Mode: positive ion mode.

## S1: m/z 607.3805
{"peakList": [[129.1023, 12, "C6H13N2O+"], [169.1306, 23], [197.1273, 68, "C10H17N2O2+"], [213.1220, 100, "C10H17N2O3+"], [214.1252, 13], [244.1237, 16, "C5H18N5O6+"], [296.1931, 75, "C10H26N5O5+"], [297.1924, 10], [367.2660, 18], [395.2591, 16]]}
Interpretation: Tentatively CC(C)C(NC(=O)C1CCCN1)C(=O)NC(C(=O)NC(C(=O)N1CCCC1C(=O)N1CCCC1C(=O)O)C(C)C)C(C)C or a related isomer (C30H50N6O7, [M+H]+). Class: Polypeptides. Retention 190 s.
Possible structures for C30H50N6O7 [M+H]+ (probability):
  CC(C)C(NC(=O)C1CCCN1)C(=O)NC(C(=O)NC(C(=O)N1CCCC1C(=O)N1CCCC1C(=O)O)C(C)C)C(C)C 0.61
  CC(C)C(N)C(=O)N1CCCC1C(=O)NC(C(=O)NC(C(=O)N1CCCC1C(=O)N1CCCC1C(=O)O)C(C)C)C(C)C (in silico) 0.04
  something else 0.35

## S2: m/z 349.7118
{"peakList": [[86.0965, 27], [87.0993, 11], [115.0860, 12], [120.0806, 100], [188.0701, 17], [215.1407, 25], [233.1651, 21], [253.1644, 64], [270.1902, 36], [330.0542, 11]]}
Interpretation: Fragments with one fitting formula: 120.0806 C8H10N+, 115.0860 C5H11N2O+, 86.0965 C5H12N+. Retention 191 s.

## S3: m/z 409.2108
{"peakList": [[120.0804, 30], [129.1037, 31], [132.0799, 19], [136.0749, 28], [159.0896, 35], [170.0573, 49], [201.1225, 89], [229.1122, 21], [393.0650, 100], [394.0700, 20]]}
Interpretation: Fragments with one fitting formula: 120.0804 C8H10N+. Retention 191 s.

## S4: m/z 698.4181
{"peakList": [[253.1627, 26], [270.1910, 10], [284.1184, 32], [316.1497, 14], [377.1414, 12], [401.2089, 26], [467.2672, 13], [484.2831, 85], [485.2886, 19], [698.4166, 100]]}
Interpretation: Unknown. Retention 192 s.

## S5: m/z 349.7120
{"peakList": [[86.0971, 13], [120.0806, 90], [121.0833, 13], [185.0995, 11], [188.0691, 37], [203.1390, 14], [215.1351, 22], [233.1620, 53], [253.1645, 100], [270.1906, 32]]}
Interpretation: Fragments with one fitting formula: 120.0806 C8H10N+, 86.0971 C5H12N+. Retention 192 s.

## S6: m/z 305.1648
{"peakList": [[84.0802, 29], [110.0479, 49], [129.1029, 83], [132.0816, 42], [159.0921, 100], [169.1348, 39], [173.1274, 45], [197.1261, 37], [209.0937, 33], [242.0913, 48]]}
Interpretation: Fragments with one fitting formula: 132.0816 C9H10N+, 129.1029 C6H13N2O+, 84.0802 C5H10N+. Retention 192 s.

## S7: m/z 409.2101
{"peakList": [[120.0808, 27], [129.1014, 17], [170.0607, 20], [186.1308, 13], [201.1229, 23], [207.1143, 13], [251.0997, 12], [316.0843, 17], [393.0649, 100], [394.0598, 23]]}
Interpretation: Fragments with one fitting formula: 120.0808 C8H10N+. Retention 193 s.

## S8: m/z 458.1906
{"peakList": [[124.0738, 15], [138.0921, 77, "C8H12NO+"], [168.0654, 18, "C8H10NO3+"], [187.1072, 18, "C8H15N2O3+"], [286.0691, 23, "C15H12NO5+"], [299.0988, 87, "C13H17NO7+•"], [300.1019, 29], [304.0804, 29, "C15H14NO6+"], [317.1089, 100], [321.1071, 17, "C15H17N2O6+"]]}
Interpretation: Best ion formula, uncertain: C23H28N3O7+. Retention 194 s.

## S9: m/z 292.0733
{"peakList": [[93.0357, 12, "C3H9OS+"], [94.0532, 23, "C5H6N2+•"], [95.0601, 13, "C5H7N2+ (*Nc1ccccn1)"], [108.0456, 47], [134.0596, 100, "C8H8NO+ (*c1ccc(NC(C)=O)cc1)"], [135.0626, 13], [183.0778, 26, "C11H9N3+•"], [184.0856, 100, "C11H10N3+"], [185.0736, 15], [226.0954, 59, "C13H12N3O+ loss of H2O2S"]]}
Interpretation: Likely CC(=O)Nc1ccc(S(=O)(=O)Nc2ccccn2)cc1 (C13H13N3O3S, [M+H]+). Class: Benzene and substituted derivatives. Retention 195 s.
Possible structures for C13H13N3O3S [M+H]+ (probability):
  CC(=O)Nc1ccc(S(=O)(=O)Nc2ccccn2)cc1 0.79
  something else 0.21

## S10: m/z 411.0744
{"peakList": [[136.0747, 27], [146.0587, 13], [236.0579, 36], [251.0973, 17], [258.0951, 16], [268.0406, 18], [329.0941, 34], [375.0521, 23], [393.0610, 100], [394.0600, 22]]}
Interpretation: No confident match or formula. Retention 197 s.

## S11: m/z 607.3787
{"peakList": [[116.0713, 5, "C5H10NO2+"], [169.1319, 25], [197.1265, 67], [198.1301, 5], [213.1214, 100], [214.1242, 12], [296.1957, 74, "C15H26N3O3+"], [297.1987, 13], [367.2689, 7], [395.2643, 19, "C20H35N4O4+"]]}
Interpretation: Tentatively CC(C)C(NC(=O)C1CCCN1)C(=O)NC(C(=O)NC(C(=O)N1CCCC1C(=O)N1CCCC1C(=O)O)C(C)C)C(C)C or a related isomer (C30H50N6O7, [M+H]+). Class: Polypeptides. Retention 198 s.
Possible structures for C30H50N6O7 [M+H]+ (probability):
  CC(C)C(NC(=O)C1CCCN1)C(=O)NC(C(=O)NC(C(=O)N1CCCC1C(=O)N1CCCC1C(=O)O)C(C)C)C(C)C 0.64
  CC(C)C(N)C(=O)N1CCCC1C(=O)NC(C(=O)NC(C(=O)N1CCCC1C(=O)N1CCCC1C(=O)O)C(C)C)C(C)C (in silico) 0.04
  something else 0.32

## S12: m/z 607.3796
{"peakList": [[116.0703, 5, "C5H10NO2+"], [169.1319, 27], [197.1264, 78], [198.1301, 7], [213.1211, 100], [214.1242, 12], [296.1930, 80, "C10H26N5O5+"], [297.1961, 14], [367.2654, 10], [395.2595, 22]]}
Interpretation: Tentatively CC(C)C(NC(=O)C1CCCN1)C(=O)NC(C(=O)NC(C(=O)N1CCCC1C(=O)N1CCCC1C(=O)O)C(C)C)C(C)C or a related isomer (C30H50N6O7, [M+H]+). Class: Polypeptides. Retention 199 s.
Possible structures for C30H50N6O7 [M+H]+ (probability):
  CC(C)C(NC(=O)C1CCCN1)C(=O)NC(C(=O)NC(C(=O)N1CCCC1C(=O)N1CCCC1C(=O)O)C(C)C)C(C)C 0.65
  CC(C)C(N)C(=O)N1CCCC1C(=O)NC(C(=O)NC(C(=O)N1CCCC1C(=O)N1CCCC1C(=O)O)C(C)C)C(C)C (in silico) 0.04
  something else 0.31

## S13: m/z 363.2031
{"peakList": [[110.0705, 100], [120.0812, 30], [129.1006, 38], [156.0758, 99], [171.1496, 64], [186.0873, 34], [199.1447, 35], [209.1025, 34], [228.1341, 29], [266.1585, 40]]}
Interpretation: Fragments with one fitting formula: 171.1496 C9H19N2O+, 120.0812 C8H10N+. Retention 199 s.

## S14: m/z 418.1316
{"peakList": [[235.1093, 16], [260.1180, 12], [261.1217, 100, "C12H15N5O2+•"], [262.1204, 95], [263.1230, 17], [284.1194, 9], [293.1146, 34, "C17H15N3O2+•"], [294.1196, 14], [354.1700, 12, "C22H20N5+ loss of O2S"], [418.1292, 45, "precursor"]]}
Interpretation: Best ion formula, uncertain: C22H20N5O2S+. Retention 199 s.

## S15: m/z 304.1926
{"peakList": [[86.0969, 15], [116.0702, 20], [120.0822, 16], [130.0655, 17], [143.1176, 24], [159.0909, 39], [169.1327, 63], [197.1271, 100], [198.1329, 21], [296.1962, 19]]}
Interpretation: Fragments with one fitting formula: 130.0655 C9H8N+, 116.0702 C5H10NO2+, 86.0969 C5H12N+. Retention 200 s.

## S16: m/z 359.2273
{"peakList": [[86.0958, 31, "C5H12N+"], [103.0536, 19, "C8H7+"], [110.0714, 42, "C5H8N3+"], [120.0805, 100, "C8H10N+"], [132.1017, 19, "C6H14NO2+"], [141.1013, 20, "C7H13N2O+"], [155.1185, 33, "C8H15N2O+"], [178.1322, 21, "C10H16N3+"], [183.1086, 22, "C4H15N4O4+"], [213.1203, 32, "C5H17N4O5+"]]}
Interpretation: Likely formula C16H30N4O5 ([M+H]+, ion C16H31N4O5+). A better scan would help confirm this. Retention 202 s.

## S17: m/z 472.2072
{"peakList": [[129.1040, 5], [138.0908, 9, "C8H12NO+"], [182.0797, 11, "C9H12NO3+"], [197.1254, 5], [201.1254, 5], [299.0996, 62], [300.1056, 8], [317.1102, 100, "C16H17N2O5+"], [318.1148, 11], [335.1158, 8]]}
Interpretation: Best ion formula, uncertain: C24H30N3O7+. Retention 203 s.

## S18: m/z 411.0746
{"peakList": [[236.0570, 39], [258.1023, 11, "C17H12N3+"], [268.0483, 26], [285.1119, 20, "C18H13N4+"], [300.0991, 11], [301.1079, 32, "C18H13N4O+"], [329.1030, 50, "C19H13N4O2+ loss of H2O3S"], [349.0744, 11, "C18H13N4O2S+ loss of CH2O3"], [393.0650, 100, "C19H13N4O4S+ loss of H2O"], [394.0695, 24]]}
Interpretation: Best ion formula, uncertain: C19H15N4O5S+. Retention 203 s.

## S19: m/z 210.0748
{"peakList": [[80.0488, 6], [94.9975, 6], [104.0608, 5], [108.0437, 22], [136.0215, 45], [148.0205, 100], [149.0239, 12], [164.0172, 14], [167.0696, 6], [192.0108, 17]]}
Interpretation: The ion is C10H12NO4+. A better scan would help confirm this. Some main peaks are unassigned, so the spectrum may be mixed. Retention 203 s.

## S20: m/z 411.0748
{"peakList": [[179.0464, 13], [236.0562, 31, "C11H10NO5+"], [237.0605, 10], [268.0462, 15, "C14H8N2O4+•"], [285.1116, 18, "C18H13N4+"], [301.1094, 20, "C18H13N4O+"], [329.1021, 42, "C19H13N4O2+ loss of H2O3S"], [330.1078, 11], [393.0630, 100, "C19H13N4O4S+ loss of H2O"], [394.0674, 21]]}
Interpretation: Best ion formula, uncertain: C19H15N4O5S+. Retention 205 s.

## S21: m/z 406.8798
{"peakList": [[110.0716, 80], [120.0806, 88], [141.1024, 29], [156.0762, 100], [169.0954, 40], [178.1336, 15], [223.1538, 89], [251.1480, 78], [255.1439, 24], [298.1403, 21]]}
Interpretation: Fragments with one fitting formula: 120.0806 C8H10N+. Retention 205 s.

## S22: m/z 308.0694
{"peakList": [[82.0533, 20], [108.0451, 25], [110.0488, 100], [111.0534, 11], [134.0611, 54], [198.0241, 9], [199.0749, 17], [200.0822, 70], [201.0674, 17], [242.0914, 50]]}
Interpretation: The ion is C13H14N3O4S+. Retention 206 s.

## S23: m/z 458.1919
{"peakList": [[138.0914, 95, "C8H12NO+"], [281.0919, 16, "C16H13N2O3+"], [286.0685, 24], [299.1020, 100, "C16H15N2O4+"], [300.1035, 21], [303.0961, 13, "C15H15N2O5+"], [304.0805, 43, "C15H14NO6+"], [317.1117, 81, "C16H17N2O5+"], [318.1133, 17], [321.1050, 21, "C15H17N2O6+"]]}
Interpretation: Best ion formula, uncertain: C23H28N3O7+. Retention 206 s.

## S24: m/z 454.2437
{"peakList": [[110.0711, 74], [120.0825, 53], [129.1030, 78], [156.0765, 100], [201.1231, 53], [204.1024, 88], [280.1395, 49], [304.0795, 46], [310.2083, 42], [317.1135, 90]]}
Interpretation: Fragments with one fitting formula: 129.1030 C6H13N2O+. Retention 207 s.

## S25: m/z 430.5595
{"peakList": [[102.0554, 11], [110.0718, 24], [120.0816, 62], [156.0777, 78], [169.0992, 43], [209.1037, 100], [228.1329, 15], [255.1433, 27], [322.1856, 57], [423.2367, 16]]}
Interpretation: Fragments with one fitting formula: 120.0816 C8H10N+, 102.0554 C4H8NO2+. Retention 207 s.

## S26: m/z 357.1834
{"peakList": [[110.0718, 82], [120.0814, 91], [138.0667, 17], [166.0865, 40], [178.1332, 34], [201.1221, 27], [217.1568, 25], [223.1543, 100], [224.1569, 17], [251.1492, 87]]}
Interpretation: Fragments with one fitting formula: 120.0814 C8H10N+. Retention 208 s.

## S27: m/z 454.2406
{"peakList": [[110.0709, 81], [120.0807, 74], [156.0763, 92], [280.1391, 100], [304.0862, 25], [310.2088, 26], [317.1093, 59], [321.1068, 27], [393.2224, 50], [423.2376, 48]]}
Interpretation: Fragments with one fitting formula: 120.0807 C8H10N+. Retention 208 s.

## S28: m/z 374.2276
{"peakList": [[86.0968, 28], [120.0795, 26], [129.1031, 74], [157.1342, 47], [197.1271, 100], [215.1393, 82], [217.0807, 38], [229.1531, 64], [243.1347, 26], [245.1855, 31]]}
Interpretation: Mass differences fit C5H7NO3 to 245.1855. Fragments with one fitting formula: 157.1342 C8H17N2O+, 129.1031 C6H13N2O+, 86.0968 C5H12N+. Retention 208 s.

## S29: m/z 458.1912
{"peakList": [[124.0754, 11, "C7H10NO+"], [138.0904, 91, "C8H12NO+"], [286.0692, 25, "C15H12NO5+"], [299.1006, 100, "C16H15N2O4+"], [300.1034, 15], [303.0961, 14, "C15H15N2O5+"], [304.0800, 37, "C15H14NO6+"], [317.1115, 79, "C16H17N2O5+"], [318.1139, 16], [321.1059, 18, "C15H17N2O6+"]]}
Interpretation: Best ion formula, uncertain: C23H28N3O7+. Retention 210 s.

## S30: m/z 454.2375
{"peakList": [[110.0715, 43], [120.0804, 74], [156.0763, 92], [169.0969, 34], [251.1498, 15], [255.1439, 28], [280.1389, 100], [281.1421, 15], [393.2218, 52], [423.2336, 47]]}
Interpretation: Fragments with one fitting formula: 120.0804 C8H10N+. Retention 210 s.

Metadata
Listed for the study as a whole: Homo sapiens, Bacteria
Acquired on: Orbitrap Fusion
Study design: Fecal samples from patients with ulcerative colitis of varying endoscopic severity were profiled by metabolomics and TMT metaproteomics. The design compares severity groups (UC 1 to 5) based on clinical endoscopic scores.
Preparation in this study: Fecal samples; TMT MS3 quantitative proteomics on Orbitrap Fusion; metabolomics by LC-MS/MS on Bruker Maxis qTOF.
Project: UC Severity Multiomics MSV000082094
